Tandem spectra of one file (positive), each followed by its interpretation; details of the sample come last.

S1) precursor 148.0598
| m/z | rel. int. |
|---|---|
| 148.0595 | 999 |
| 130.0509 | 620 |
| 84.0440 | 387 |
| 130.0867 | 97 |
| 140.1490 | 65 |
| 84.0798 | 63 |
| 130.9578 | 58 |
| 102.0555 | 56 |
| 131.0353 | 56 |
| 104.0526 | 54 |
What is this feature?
Composition C5H10NO4+; not identified further. A better scan would help confirm this. Retention time: 0.3 min.

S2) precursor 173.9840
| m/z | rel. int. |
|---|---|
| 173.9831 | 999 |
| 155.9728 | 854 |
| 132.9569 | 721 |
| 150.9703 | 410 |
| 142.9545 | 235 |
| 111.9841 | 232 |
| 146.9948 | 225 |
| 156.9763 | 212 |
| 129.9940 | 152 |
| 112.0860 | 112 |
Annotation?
Reads as inorganic or metal-containing ion. Retention time: 0.3 min.

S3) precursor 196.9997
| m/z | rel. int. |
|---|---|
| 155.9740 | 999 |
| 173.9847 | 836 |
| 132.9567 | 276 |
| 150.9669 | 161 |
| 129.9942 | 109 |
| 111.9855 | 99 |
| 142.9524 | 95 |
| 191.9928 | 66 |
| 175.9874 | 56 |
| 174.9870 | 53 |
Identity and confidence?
Reads as inorganic or metal-containing ion. Retention time: 0.3 min.

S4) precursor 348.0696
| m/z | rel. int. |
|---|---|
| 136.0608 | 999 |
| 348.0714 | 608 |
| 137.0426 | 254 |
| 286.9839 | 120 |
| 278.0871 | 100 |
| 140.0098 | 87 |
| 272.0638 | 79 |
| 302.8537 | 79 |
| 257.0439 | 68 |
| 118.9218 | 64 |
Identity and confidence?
[M+H]+ of C10H14N5O7P; a weak lead is adenosine 5'-monophosphate, Nc1ncnc2c1ncn2C1OC(COP(=O)(O)O)C(O)C1O or something close to it. Likely class: Purine nucleotides. Retention time: 0.3 min.
Peak formulas, by exact mass: 348.0714: C10H15N5O7P+ (precursor); 257.0439: C8H10N4O4P+
Candidates for C10H14N5O7P [M+H]+, with the chance of each: 2'-Adenylic acid, Nc1ncnc2c1ncn2C1OC(CO)C(O)C1OP(=O)(O)O (0.10); adenosine 5'-monophosphate, Nc1ncnc2c1ncn2C1OC(COP(=O)(O)O)C(O)C1O (0.05); Nc1ncnc2c1ncn2C1OC(OCP(=O)(O)O)C(O)C1O (0.05); 3'-AMP, Nc1ncnc2c1ncn2C1OC(CO)C(OP(=O)(O)O)C1O (0.04); something else (0.76)

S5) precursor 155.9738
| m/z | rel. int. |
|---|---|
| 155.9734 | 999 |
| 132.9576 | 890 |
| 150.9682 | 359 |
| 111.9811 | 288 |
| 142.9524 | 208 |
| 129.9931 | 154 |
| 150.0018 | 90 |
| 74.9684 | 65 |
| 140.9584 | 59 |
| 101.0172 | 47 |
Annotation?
Reads as inorganic or metal-containing ion. Retention time: 0.3 min.

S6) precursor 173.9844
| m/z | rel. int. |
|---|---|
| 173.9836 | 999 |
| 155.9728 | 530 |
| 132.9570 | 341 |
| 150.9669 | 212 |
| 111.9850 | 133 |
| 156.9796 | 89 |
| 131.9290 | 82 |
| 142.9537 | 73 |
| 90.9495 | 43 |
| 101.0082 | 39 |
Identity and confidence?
Reads as inorganic or metal-containing ion. Retention time: 0.3 min.

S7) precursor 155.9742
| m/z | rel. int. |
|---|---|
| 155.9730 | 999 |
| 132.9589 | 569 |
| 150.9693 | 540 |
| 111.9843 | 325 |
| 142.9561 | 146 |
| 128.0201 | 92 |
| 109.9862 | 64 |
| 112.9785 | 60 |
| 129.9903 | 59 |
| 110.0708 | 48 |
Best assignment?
Reads as inorganic or metal-containing ion. Retention time: 0.4 min.

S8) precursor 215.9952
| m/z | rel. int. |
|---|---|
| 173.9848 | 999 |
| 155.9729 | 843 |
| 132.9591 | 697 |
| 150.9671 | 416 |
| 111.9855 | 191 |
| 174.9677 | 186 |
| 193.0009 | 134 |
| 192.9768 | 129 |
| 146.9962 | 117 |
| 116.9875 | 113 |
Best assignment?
Reads as inorganic or metal-containing ion. Retention time: 0.4 min.

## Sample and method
Acquired on: maXis
This injection: run type: pooled QC
Project: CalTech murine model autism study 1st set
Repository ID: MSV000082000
